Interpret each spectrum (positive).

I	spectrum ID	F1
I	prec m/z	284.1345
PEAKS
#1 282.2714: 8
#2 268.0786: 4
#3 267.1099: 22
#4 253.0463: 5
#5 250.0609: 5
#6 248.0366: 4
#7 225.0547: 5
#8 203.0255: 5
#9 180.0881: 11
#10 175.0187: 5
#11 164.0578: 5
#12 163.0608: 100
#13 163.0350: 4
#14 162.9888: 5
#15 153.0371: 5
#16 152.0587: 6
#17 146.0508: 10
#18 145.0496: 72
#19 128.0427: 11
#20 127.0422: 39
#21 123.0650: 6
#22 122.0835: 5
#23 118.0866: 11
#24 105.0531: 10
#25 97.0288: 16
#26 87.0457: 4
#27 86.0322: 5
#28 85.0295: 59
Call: Ion formula probably C10H22NO8+. This ion alone may not settle the call. Confidence 0.84. It comes off at 22 s.
Peak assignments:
- 163.0608: C6H11O5+
- 145.0496: C6H9O4+
- 123.0650: C4H11O4+
- 97.0288: C5H5O2+
- 85.0295: C4H5O2+

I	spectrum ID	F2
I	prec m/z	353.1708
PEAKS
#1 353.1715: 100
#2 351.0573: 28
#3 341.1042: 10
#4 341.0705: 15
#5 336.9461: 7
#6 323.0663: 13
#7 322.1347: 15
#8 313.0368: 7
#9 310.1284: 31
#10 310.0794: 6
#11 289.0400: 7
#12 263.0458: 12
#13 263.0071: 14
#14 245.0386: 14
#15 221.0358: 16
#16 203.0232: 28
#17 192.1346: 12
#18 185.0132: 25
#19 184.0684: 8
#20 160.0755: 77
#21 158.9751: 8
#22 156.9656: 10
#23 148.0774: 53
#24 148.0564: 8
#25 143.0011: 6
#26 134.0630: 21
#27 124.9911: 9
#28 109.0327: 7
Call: Ion formula C17H25N2O6+; adduct and structure open. A better scan would help confirm this. Much of the strong signal is not assigned to this ion. It comes off at 35 s.

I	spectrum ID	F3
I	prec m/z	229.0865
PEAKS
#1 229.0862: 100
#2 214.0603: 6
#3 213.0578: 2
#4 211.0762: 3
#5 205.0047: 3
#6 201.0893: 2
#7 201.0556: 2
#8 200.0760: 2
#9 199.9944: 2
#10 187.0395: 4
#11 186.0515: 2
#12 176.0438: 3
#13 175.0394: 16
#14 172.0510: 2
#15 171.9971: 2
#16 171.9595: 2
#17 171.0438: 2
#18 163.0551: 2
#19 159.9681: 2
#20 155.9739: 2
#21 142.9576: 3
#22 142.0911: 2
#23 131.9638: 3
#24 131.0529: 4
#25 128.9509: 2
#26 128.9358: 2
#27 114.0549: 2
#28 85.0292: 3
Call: Ion formula C14H13O3+; adduct and structure open. It comes off at 23 s.

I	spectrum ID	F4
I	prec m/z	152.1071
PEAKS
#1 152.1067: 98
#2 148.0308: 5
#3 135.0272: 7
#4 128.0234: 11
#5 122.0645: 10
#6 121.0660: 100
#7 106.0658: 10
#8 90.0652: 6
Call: [M+H]+ of C9H13NO, probably N-Methyltyramine, CNCCc1ccc(O)cc1. A better scan would help confirm this. Confidence 0.74. It comes off at 34 s.
Possible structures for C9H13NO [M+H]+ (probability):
- 0.74 N-Methyltyramine, CNCCc1ccc(O)cc1
- 0.26 other
Peak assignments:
- 152.1067: C9H14NO+ (precursor)
- 121.0660: C8H9O+ loss of CH5N
- 106.0658: C7H8N+ loss of C2H6O

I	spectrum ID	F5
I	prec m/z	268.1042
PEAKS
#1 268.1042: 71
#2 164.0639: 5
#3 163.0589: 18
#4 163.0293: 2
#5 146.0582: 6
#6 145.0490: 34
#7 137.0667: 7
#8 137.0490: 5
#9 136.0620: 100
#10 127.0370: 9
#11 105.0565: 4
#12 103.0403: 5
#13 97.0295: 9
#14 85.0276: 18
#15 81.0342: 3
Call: Tentatively Adenosine, Nc1ncnc2c1ncn2C1OC(CO)C(O)C1O (C10H13N5O4, [M+H]+). Confidence 0.51. It comes off at 31 s.
Possible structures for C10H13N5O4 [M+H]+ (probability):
- 0.51 Adenosine, Nc1ncnc2c1ncn2C1OC(CO)C(O)C1O
- 0.49 other
Peak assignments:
- 268.1042: C10H14N5O4+ (precursor)
- 145.0490: C6H9O4+
- 136.0620: C5H6N5+
- 97.0295: C5H5O2+

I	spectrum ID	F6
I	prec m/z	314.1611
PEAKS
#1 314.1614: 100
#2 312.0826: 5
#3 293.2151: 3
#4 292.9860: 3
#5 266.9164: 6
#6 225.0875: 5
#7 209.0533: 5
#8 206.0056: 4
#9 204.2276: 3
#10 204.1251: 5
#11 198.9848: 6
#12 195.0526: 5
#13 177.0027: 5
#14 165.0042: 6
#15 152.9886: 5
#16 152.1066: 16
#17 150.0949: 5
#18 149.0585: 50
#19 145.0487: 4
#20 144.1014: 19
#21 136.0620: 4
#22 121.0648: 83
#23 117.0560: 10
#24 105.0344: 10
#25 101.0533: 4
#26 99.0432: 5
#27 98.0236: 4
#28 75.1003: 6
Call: C15H24NO6+; most likely C15H23NO6 as [M+H]+. No structure assigned. A better scan would help confirm this. Confidence 0.87. It comes off at 21 s.
Possible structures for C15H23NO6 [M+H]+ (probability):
- 0.15 CNCCc1ccc(OC2OC(CO)C(O)C(O)C2O)cc1 (in silico)
- 0.85 other
Peak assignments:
- 314.1614: C15H24NO6+ (precursor)
- 152.1066: C9H14NO+
- 144.1014: C7H14NO2+
- 121.0648: C8H9O+
- 105.0344: C7H5O+
- 98.0236: C4H4NO2+

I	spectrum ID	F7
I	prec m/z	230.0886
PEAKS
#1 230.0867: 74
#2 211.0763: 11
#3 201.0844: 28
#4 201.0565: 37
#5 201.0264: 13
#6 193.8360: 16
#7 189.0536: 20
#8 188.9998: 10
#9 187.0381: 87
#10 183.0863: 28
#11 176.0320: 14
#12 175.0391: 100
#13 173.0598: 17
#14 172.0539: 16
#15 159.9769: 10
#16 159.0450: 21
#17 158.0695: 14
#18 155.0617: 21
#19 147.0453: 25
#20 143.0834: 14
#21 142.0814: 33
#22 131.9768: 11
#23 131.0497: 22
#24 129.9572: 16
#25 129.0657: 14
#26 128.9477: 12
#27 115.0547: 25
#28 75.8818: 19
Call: Small ions: 129.0657 C5H9N2O2+. It comes off at 25 s.

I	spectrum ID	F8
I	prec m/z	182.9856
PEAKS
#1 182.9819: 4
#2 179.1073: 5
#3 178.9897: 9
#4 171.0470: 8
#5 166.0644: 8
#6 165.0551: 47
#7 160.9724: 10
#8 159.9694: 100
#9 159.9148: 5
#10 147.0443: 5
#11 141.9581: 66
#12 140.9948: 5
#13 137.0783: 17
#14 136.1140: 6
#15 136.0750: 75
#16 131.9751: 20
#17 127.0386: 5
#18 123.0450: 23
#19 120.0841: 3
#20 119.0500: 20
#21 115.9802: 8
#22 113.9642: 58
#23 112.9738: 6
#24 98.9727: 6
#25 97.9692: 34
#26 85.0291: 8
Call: Reads as inorganic or metal-containing ion. Confidence 0.80. It comes off at 25 s.

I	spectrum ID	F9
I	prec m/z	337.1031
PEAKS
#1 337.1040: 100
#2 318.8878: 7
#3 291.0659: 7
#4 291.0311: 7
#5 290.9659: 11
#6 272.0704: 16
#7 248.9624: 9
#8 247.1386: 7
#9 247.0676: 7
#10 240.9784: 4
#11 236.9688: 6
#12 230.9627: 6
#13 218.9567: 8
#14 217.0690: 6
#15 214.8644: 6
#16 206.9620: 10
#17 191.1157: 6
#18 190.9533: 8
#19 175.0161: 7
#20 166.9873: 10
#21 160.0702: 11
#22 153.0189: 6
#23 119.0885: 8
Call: Ion formula probably C16H21N2O2S2+. A better scan would help confirm this. It comes off at 31 s.

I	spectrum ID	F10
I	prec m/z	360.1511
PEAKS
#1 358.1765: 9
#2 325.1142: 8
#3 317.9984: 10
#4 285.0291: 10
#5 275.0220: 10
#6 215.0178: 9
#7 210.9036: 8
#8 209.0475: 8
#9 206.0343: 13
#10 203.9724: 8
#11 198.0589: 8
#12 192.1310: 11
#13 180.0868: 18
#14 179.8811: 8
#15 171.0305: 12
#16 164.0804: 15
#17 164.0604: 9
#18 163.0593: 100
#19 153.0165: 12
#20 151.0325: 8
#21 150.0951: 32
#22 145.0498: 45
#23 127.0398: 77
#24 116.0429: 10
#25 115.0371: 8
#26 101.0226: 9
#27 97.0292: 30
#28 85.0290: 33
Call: Ion formula C12H26NO11+; adduct and structure open. It comes off at 21 s.

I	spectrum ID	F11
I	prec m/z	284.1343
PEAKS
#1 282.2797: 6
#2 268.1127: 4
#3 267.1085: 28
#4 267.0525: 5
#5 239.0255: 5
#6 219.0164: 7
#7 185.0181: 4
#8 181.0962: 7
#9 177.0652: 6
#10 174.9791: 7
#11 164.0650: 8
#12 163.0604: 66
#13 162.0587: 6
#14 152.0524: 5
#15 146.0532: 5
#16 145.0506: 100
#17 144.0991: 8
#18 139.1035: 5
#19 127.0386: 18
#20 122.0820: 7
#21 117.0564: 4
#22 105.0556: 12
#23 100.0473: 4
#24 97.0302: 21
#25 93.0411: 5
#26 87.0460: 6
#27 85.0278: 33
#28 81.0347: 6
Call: Ion formula probably C10H22NO8+. This ion alone may not settle the call. Confidence 0.87. It comes off at 23 s.
Peak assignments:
- 267.1085: C10H19O8+ loss of NH3
- 163.0604: C6H11O5+
- 145.0506: C6H9O4+
- 127.0386: C6H7O3+
- 105.0556: C4H9O3+
- 85.0278: C4H5O2+

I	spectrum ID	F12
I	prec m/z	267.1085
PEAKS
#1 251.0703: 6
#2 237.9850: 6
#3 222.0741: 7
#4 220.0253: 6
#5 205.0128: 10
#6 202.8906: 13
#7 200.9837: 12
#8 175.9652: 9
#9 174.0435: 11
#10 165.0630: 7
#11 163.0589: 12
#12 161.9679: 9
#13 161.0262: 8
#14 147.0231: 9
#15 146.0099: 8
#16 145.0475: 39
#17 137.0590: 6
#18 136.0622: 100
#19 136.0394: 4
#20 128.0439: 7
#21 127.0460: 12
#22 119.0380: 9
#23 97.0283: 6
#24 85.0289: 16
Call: Ion formula C10H19O8+; adduct and structure open. A better scan would help confirm this. Much of the strong signal is not assigned to this ion. It comes off at 26 s.

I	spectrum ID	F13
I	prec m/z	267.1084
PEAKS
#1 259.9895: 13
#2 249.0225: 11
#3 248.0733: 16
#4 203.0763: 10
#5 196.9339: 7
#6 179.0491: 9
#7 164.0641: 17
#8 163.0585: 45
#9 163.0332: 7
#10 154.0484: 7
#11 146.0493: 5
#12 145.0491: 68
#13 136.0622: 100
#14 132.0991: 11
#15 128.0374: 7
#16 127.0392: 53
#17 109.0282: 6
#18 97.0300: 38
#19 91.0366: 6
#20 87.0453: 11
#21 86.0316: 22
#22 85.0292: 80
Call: Ion formula C10H19O8+; adduct and structure open. A better scan would help confirm this. It comes off at 22 s.

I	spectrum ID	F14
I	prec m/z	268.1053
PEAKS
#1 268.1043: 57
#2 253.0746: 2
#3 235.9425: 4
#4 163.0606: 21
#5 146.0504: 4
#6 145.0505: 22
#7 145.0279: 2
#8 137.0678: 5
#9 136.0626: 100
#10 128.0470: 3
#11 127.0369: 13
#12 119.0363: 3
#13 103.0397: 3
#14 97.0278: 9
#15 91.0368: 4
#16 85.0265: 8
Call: Tentatively Adenosine, Nc1ncnc2c1ncn2C1OC(CO)C(O)C1O (C10H13N5O4, [M+H]+). Confidence 0.51. It comes off at 30 s.
Possible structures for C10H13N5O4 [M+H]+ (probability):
- 0.51 Adenosine, Nc1ncnc2c1ncn2C1OC(CO)C(O)C1O
- 0.49 other
Peak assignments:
- 268.1043: C10H14N5O4+ (precursor)
- 136.0626: C5H6N5+
- 127.0369: C4H5N3O2+•
- 97.0278: C5H5O2+

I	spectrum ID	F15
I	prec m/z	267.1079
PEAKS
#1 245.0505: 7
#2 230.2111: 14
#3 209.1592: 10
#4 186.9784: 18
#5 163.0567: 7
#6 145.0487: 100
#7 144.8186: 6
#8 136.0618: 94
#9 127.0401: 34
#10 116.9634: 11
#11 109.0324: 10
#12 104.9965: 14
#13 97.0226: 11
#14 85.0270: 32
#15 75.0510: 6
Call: Ion formula C10H19O8+; adduct and structure open. A better scan would help confirm this. It comes off at 23 s.

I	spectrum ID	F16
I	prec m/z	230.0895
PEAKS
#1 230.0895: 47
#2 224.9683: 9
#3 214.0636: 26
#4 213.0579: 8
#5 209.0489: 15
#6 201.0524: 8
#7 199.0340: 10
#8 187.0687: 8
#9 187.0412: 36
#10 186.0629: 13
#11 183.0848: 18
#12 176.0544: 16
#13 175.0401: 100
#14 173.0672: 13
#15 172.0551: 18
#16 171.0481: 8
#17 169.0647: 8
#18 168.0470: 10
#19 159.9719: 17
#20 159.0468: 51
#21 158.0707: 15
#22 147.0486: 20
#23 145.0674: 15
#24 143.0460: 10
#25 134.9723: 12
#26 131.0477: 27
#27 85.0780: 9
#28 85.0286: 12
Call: Ion formula C14H13O3+; adduct and structure open. What was isolated is the M+1 isotope of that ion. It comes off at 22 s.

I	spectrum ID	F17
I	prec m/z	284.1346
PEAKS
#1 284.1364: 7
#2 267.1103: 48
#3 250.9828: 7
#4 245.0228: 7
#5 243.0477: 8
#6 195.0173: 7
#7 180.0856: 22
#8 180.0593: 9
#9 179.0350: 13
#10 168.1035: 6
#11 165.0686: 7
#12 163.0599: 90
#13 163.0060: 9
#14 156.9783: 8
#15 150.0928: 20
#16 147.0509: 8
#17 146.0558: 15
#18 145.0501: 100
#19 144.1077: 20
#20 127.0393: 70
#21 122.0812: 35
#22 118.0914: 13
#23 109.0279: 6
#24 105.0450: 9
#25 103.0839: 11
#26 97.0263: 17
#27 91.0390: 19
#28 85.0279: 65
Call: Ion formula probably C10H22NO8+. Confidence 0.87. It comes off at 21 s.
Peak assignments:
- 284.1364: C10H22NO8+ (precursor)
- 163.0599: C6H11O5+
- 145.0501: C6H9O4+
- 127.0393: C6H7O3+
- 109.0279: C6H5O2+
- 91.0390: C3H7O3+
- 85.0279: C4H5O2+

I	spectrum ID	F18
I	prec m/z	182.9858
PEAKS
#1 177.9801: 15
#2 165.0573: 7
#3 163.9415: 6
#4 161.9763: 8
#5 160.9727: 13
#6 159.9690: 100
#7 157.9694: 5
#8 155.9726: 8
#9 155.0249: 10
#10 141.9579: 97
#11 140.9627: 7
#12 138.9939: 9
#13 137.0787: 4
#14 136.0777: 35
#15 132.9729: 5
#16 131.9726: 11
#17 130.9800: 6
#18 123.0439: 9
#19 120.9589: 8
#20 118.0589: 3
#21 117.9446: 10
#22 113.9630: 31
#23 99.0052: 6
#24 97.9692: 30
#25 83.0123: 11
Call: Reads as inorganic or metal-containing ion. Confidence 0.80. It comes off at 24 s.

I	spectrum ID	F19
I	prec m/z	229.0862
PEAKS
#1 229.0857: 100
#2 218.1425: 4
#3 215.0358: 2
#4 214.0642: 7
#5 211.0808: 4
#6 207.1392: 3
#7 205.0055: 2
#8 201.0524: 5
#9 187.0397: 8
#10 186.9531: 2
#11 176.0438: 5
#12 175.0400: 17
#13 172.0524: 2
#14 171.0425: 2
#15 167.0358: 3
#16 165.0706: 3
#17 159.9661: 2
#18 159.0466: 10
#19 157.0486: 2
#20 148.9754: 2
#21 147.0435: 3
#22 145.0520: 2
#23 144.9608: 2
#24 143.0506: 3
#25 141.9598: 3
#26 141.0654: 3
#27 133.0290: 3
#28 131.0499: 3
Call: Ion formula C14H13O3+; adduct and structure open. It comes off at 25 s.

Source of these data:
Source: Citrus sinensis
Mass spectrometer: maXis 4G
Preparation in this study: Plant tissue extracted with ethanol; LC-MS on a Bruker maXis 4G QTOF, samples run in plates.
Sample: material: Budwood; health: Unclassified; genotype: rootstock: Swingle; strain: Valencia; hlb disease rating: 2.5
Title: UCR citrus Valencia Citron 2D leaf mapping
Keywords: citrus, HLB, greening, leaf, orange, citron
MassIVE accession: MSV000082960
